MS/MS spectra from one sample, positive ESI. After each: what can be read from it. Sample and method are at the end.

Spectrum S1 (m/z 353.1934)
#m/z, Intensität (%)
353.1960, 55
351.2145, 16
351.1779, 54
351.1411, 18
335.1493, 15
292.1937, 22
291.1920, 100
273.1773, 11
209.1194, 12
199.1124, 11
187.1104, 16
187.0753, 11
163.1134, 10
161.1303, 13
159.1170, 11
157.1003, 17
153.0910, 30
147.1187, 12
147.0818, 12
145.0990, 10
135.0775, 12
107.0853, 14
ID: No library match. No formula scored well. Low-mass fragments fit 159.1170 C12H15+, 157.1003 C12H13+, 107.0853 C8H11+. It comes off at 206 s.

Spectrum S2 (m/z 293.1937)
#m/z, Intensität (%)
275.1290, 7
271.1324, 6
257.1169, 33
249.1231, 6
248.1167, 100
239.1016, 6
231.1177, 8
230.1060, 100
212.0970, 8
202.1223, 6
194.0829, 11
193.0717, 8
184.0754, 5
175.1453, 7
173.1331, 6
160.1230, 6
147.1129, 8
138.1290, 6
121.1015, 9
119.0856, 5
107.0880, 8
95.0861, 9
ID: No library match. No formula scored well. Low-mass fragments fit 173.1331 C13H17+, 147.1129 C6H15N2O2+, 119.0856 C9H11+, 95.0861 C7H11+. It comes off at 209 s.

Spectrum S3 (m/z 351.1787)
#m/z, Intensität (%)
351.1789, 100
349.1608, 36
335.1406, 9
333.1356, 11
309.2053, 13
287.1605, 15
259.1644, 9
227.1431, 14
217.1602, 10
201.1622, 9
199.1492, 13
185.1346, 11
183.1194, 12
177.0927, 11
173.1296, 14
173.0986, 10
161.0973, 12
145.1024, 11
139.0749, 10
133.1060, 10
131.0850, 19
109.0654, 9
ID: Best ion formula, uncertain: C17H28NaO6+. A better scan would help confirm this. It comes off at 212 s.

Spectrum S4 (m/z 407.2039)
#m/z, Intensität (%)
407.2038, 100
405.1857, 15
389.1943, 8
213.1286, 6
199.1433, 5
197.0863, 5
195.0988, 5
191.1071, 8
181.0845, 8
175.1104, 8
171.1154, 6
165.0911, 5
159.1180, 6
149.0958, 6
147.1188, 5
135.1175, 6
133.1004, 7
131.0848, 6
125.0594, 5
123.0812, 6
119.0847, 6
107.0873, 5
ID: Best ion formula, uncertain: C20H32NaO7+. A better scan would help confirm this. It comes off at 214 s.

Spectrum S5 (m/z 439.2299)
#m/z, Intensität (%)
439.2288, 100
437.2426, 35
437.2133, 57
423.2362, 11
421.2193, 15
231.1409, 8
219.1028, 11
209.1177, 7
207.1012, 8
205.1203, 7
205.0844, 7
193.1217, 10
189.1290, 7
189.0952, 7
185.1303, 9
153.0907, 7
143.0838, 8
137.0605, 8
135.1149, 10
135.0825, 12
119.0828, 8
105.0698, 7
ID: Best ion formula, uncertain: C21H36NaO8+. It comes off at 214 s.

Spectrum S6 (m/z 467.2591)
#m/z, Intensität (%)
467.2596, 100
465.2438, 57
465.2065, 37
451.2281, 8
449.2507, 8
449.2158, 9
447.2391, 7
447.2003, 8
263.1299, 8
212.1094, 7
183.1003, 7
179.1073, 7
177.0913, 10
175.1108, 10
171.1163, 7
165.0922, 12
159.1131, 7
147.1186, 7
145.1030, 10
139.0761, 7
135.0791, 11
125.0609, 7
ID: Best ion formula, uncertain: C23H40NaO8+. A better scan would help confirm this. It comes off at 215 s.

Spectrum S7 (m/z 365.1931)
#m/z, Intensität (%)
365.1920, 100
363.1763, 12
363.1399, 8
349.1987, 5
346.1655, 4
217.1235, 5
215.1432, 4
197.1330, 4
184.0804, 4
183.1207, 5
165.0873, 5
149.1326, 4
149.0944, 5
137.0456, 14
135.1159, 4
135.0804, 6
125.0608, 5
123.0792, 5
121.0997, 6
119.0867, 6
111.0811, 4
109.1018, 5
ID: Best ion formula, uncertain: C18H30NaO6+. It comes off at 215 s.

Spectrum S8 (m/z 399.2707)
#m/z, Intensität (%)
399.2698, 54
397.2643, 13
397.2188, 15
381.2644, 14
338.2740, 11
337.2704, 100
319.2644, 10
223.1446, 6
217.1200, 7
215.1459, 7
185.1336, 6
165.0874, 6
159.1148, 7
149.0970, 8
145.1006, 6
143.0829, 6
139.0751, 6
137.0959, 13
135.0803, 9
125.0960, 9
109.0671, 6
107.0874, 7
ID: Likely formula C20H40O6 ([M+Na]+, ion C20H40NaO6+). A better scan would help confirm this. It comes off at 217 s.
Peak assignments: 337.2704 = C19H38NaO3+ loss of CH2O3; 145.1006 = C11H13+; 139.0751 = C8H11O2+; 137.0959 = C9H13O+; 135.0803 = C9H11O+; 125.0960 = C8H13O+

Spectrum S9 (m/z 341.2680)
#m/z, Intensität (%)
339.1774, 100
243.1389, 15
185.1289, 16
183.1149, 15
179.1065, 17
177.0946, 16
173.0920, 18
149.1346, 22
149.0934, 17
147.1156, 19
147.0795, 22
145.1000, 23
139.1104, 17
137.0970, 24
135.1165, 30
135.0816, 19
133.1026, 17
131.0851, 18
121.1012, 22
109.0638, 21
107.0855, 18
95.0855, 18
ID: Best ion formula, uncertain: C20H37O4+. It comes off at 217 s.

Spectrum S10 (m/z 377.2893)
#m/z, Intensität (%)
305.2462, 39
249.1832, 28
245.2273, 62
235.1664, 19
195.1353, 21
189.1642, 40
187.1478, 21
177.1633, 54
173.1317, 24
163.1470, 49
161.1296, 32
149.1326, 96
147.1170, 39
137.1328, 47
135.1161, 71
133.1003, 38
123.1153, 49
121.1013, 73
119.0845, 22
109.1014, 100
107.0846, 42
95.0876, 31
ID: Best ion formula, uncertain: C20H41O6+. This ion alone may not settle the call. It comes off at 218 s.
Peak assignments: 305.2462 = C20H33O2+ loss of H8O4; 245.2273 = C18H29+; 189.1642 = C14H21+; 187.1478 = C14H19+; 177.1633 = C13H21+; 173.1317 = C13H17+; 149.1326 = C11H17+; 147.1170 = C11H15+; 137.1328 = C10H17+; 135.1161 = C10H15+; 133.1003 = C10H13+; 119.0845 = C9H11+; 109.1014 = C8H13+; 107.0846 = C8H11+

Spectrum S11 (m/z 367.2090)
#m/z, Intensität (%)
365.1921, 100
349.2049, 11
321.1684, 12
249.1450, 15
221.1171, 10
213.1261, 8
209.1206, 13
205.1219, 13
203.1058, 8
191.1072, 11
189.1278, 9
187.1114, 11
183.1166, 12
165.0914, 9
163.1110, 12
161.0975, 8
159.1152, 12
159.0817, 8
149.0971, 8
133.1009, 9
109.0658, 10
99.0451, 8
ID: Best ion formula, uncertain: C20H31O6+. A better scan would help confirm this. Some main peaks are unassigned, so the spectrum may be mixed. It comes off at 223 s.

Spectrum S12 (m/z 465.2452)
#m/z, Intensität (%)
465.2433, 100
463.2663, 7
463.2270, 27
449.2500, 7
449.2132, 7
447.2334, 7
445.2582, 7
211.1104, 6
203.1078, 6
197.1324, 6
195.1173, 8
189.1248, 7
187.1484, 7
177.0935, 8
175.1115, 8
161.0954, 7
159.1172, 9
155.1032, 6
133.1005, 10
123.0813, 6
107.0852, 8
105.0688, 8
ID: Best ion formula, uncertain: C23H38NaO8+. It comes off at 225 s.
Peak assignments: 465.2433 = C23H38NaO8+ precursor; 449.2132 = C22H34NaO8+ loss of CH4; 447.2334 = C23H36NaO7+ loss of H2O; 197.1324 = C15H17+; 195.1173 = C15H15+; 189.1248 = C11H18NaO+; 187.1484 = C14H19+; 175.1115 = C12H15O+; 161.0954 = C11H13O+; 159.1172 = C12H15+; 155.1032 = C7H16NaO2+; 133.1005 = C10H13+; 123.0813 = C8H11O+; 107.0852 = C8H11+; 105.0688 = C8H9+
Ranked candidates for C23H38O8 [M+Na]+: 2-glyceryl-prostaglandin G2, CCCCCC(C=CC1C2CC(OO2)C1CC=CCCCC(=O)OC(CO)CO)OO 10%; none of these 90%

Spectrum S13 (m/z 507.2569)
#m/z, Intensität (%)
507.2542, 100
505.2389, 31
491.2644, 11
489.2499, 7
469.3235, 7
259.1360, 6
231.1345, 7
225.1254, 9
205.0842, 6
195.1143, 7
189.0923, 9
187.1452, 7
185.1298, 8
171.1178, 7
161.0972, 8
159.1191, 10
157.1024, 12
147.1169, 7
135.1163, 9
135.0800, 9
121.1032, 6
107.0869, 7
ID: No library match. No formula scored well. Low-mass fragments fit 147.1169 C11H15+, 135.1163 C10H15+. It comes off at 226 s.

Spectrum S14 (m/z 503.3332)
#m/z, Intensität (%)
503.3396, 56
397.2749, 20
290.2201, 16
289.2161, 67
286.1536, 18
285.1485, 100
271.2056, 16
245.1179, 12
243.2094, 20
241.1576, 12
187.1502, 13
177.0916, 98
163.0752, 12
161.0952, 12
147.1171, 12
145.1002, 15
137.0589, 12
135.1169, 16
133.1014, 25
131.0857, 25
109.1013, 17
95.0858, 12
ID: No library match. No formula scored well. Low-mass fragments fit 147.1171 C11H15+, 145.1002 C11H13+, 135.1169 C10H15+, 133.1014 C10H13+, 131.0857 C10H11+, 109.1013 C8H13+, 95.0858 C7H11+. It comes off at 228 s.

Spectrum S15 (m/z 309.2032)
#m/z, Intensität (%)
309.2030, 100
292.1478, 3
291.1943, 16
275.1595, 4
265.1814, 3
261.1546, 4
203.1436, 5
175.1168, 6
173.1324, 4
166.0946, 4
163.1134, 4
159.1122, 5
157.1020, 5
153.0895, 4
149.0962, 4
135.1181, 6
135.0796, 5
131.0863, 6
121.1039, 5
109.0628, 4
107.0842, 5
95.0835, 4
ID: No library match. No formula scored well. It comes off at 228 s.

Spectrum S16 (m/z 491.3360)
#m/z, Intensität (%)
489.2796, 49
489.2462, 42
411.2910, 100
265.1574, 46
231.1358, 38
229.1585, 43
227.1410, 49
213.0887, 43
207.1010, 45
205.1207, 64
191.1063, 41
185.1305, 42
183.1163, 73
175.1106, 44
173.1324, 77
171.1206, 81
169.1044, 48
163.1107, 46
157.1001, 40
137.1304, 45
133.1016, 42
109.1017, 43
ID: Best ion formula, uncertain: C29H47O6+. It comes off at 231 s.
Peak assignments: 411.2910 = C27H39O3+ loss of C2H8O3; 265.1574 = C19H21O+; 229.1585 = C16H21O+; 207.1010 = C12H15O3+; 191.1063 = C12H15O2+; 183.1163 = C14H15+; 173.1324 = C13H17+; 163.1107 = C11H15O+; 157.1001 = C12H13+; 133.1016 = C10H13+; 109.1017 = C8H13+

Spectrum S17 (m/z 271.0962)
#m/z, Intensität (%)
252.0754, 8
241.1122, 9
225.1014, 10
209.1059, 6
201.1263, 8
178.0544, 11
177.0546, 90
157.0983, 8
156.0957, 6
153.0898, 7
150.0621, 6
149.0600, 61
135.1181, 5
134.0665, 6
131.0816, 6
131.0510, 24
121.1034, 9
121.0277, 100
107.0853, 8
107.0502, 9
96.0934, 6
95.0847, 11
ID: Likely formula C16H14O4 ([M+H]+, ion C16H15O4+). It comes off at 232 s.
Peak assignments: 177.0546 = C10H9O3+ loss of C6H6O; 149.0600 = C9H9O2+; 121.0277 = C7H5O2+; 107.0853 = C8H11+
Ranked candidates for C16H14O4 [M+H]+: COc1ccc(C=CC(=O)c2ccc(O)cc2)cc1O 7%; COc1cc(C=CC(=O)c2ccc(O)cc2)ccc1O 3%; COc1cc(C=CC(=O)c2ccccc2O)ccc1O 3%; none of these 87%

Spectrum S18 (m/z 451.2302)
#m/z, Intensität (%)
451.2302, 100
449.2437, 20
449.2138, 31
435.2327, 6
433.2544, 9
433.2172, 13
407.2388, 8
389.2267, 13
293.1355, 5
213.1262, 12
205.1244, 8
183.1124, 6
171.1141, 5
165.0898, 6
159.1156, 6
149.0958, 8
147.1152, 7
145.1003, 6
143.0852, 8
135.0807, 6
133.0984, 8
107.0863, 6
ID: Best ion formula, uncertain: C24H35O8+. A better scan would help confirm this. It comes off at 233 s.

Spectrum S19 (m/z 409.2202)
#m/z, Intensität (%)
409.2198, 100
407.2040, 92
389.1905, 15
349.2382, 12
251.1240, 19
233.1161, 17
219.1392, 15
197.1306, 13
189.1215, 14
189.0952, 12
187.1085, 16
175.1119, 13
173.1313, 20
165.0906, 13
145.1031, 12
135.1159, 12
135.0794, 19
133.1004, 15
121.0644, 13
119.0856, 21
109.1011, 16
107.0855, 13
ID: Best ion formula, uncertain: C22H33O7+. A better scan would help confirm this. It comes off at 235 s.

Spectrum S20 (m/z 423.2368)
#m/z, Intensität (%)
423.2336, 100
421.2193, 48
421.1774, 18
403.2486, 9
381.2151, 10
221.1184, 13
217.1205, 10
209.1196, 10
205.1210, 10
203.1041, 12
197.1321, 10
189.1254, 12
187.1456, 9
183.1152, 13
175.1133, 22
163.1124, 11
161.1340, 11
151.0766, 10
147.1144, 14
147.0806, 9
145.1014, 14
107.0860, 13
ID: Best ion formula, uncertain: C21H36NaO7+. A better scan would help confirm this. It comes off at 235 s.

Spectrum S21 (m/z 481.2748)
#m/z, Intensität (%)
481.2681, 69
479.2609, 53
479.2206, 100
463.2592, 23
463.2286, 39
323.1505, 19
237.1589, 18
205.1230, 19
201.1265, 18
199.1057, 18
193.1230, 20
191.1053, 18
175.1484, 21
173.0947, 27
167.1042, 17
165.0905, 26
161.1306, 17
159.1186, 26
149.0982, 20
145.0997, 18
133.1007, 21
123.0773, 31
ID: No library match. No formula scored well. Low-mass fragments fit 133.1007 C10H13+. It comes off at 235 s.

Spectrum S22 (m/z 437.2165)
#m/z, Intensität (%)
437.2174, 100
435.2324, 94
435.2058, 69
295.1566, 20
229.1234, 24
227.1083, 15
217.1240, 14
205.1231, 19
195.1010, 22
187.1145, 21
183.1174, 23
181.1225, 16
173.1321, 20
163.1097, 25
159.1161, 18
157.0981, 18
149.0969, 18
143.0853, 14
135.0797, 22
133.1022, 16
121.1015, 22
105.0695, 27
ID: Best ion formula, uncertain: C23H33O8+. It comes off at 235 s.

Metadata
Organism or sample type: Atta texana
Instrument: maXis
Study design: A laboratory Atta texana fungus garden fed maple leaves was deconstructed into maple leaves, four fungus garden layers (A to D, top to bottom) and three trash locations (top, middle, bottom). Extracts were profiled by LC-MS/MS to map how molecules change as plant material passes through the garden.
Method: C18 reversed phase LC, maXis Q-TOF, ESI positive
Setting: fungus garden layer D
Material: fungus garden
Extract: dichloromethane-methanol (2:1)
Study: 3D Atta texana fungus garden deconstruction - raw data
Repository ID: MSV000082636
